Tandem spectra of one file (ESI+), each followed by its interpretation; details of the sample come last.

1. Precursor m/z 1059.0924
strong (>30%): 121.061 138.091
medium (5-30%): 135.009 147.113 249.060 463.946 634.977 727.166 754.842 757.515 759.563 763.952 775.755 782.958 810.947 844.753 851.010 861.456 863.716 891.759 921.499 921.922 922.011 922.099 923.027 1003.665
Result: Small ions: 147.113 C6H15N2O2+, 138.091 C8H12NO+. Elutes at 2.1 min.

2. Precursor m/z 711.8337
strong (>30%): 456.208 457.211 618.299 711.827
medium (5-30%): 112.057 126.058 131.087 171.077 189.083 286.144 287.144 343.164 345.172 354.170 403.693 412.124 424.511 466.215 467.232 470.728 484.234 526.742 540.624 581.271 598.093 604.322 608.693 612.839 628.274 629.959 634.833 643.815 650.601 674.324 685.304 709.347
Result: Small ions: 171.077 C7H11N2O3+, 131.087 C10H11+. Elutes at 2.9 min.

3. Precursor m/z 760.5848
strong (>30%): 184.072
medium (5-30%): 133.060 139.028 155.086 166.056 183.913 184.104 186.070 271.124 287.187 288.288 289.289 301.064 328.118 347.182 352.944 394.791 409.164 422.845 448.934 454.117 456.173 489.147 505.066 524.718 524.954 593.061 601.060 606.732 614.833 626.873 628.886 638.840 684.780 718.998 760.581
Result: Ion formula C42H83NO8P+; adduct and structure open. Elutes at 5.7 min.

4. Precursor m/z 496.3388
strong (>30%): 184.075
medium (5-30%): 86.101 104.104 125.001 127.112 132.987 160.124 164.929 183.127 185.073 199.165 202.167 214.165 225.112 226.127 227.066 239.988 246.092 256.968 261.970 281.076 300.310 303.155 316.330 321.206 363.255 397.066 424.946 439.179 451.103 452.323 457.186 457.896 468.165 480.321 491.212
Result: Ion formula C24H51NO7P+; adduct and structure open. Elutes at 6.6 min.

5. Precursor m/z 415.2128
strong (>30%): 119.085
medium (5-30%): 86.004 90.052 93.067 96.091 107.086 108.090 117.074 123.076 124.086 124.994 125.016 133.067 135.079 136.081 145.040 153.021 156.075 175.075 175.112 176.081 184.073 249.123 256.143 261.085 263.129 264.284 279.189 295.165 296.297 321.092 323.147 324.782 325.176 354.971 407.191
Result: Small ions: 119.085 C9H11+, 107.086 C8H11+. Elutes at 6.7 min.

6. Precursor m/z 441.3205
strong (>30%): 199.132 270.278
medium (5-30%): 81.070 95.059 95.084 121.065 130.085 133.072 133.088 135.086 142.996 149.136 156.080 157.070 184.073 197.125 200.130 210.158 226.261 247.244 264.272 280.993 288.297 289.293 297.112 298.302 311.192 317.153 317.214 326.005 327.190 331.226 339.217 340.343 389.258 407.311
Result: Small ions: 156.080 C11H10N+, 121.065 C8H9O+, 81.070 C6H9+. Elutes at 7.5 min.

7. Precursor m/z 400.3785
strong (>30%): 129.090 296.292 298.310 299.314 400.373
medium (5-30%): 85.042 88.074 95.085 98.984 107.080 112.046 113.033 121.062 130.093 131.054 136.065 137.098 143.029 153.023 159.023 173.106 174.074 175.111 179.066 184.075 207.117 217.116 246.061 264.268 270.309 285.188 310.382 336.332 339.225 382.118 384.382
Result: No annotation. Elutes at 7.7 min.

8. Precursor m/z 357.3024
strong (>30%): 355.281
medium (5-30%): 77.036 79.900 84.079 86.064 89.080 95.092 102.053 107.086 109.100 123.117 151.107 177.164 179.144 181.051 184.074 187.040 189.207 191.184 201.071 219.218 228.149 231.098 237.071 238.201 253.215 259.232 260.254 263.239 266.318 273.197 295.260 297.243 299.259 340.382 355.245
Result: Small ions: 123.117 C9H15+, 107.086 C8H11+. Elutes at 7.9 min.

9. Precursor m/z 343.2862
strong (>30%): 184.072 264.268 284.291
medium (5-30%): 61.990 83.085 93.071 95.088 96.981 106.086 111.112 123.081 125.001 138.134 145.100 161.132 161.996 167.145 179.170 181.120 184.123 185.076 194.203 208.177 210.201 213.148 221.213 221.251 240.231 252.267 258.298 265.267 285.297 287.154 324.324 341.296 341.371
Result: Small ions: 123.081 C8H11O+, 106.086 C4H12NO2+. Elutes at 9.2 min.

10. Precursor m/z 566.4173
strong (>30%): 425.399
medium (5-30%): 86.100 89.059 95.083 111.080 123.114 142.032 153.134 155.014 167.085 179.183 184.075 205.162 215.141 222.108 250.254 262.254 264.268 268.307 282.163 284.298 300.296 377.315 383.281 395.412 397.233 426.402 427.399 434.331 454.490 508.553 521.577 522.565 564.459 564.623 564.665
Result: Tentative composition C29H61NO7P+. Elutes at 9.7 min.

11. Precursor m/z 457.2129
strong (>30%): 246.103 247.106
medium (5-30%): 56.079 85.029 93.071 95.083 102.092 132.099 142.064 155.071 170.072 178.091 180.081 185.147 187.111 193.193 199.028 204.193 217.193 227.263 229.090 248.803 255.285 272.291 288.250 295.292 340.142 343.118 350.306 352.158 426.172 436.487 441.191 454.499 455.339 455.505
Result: Small ions: 155.071 C8H11O3+, 102.092 C5H12NO+. Elutes at 9.9 min.

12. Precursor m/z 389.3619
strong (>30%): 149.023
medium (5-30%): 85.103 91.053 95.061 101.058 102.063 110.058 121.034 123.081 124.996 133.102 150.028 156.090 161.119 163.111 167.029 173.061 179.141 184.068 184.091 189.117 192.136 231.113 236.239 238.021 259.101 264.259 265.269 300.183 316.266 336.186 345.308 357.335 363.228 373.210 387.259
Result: Small ions: 133.102 C10H13+, 123.081 C8H11O+, 95.061 C5H7N2+. Elutes at 10.0 min.

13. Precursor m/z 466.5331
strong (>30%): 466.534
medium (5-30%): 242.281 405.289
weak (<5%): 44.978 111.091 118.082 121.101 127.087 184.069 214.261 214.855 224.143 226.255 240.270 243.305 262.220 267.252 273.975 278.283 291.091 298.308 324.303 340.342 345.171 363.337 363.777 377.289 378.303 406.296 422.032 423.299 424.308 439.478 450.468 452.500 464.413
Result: Tentative composition C32H68N+. A better scan would help confirm this. Elutes at 10.1 min.

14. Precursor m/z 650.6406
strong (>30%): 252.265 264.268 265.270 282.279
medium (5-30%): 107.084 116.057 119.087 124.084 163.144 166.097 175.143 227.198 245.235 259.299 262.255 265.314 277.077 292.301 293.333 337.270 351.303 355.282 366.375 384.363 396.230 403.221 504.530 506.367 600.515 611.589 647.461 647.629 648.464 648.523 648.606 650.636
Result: Tentative composition C42H84NO3+. A better scan would help confirm this. Much of the strong signal is not assigned to this ion. Elutes at 11.0 min.

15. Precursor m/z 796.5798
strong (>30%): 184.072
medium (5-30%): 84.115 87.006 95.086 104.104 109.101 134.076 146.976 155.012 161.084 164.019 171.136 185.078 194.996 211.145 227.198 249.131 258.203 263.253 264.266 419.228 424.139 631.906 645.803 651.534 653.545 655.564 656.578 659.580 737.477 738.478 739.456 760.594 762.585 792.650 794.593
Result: Neutral losses: C2H8NO4P to 655.564. Small ions: 109.101 C8H13+, 95.086 C7H11+. Elutes at 11.1 min.

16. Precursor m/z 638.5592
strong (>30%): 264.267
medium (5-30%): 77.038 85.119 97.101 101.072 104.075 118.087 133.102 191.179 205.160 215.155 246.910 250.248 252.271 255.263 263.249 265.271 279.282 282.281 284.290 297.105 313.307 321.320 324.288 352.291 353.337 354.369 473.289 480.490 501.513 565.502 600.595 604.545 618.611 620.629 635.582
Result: Small ions: 133.102 C10H13+, 118.087 C5H12NO2+, 97.101 C7H13+, 77.038 C6H5+. Elutes at 11.3 min.

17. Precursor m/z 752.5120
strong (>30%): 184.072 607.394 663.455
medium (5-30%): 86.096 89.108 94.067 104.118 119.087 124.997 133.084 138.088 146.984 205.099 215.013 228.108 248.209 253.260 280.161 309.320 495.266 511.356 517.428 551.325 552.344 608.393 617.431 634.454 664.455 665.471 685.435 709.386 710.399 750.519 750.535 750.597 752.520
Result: Small ions: 104.118 C4H14N3+, 89.108 C4H13N2+, 86.096 C5H12N+. Elutes at 12.0 min.

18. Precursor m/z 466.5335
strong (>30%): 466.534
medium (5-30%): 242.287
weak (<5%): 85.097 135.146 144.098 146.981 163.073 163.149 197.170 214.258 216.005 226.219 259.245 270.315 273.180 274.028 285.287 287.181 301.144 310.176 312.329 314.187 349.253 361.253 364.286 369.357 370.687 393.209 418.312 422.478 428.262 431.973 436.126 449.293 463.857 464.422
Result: Tentative composition C32H68N+. A better scan would help confirm this. Elutes at 12.2 min.

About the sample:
Source given for the study: Homo sapiens
Mass spectrometer: maXis
Food sample: FF5
Material: fermented food
Study: CF Sputum vs. Food
Tags: sputum
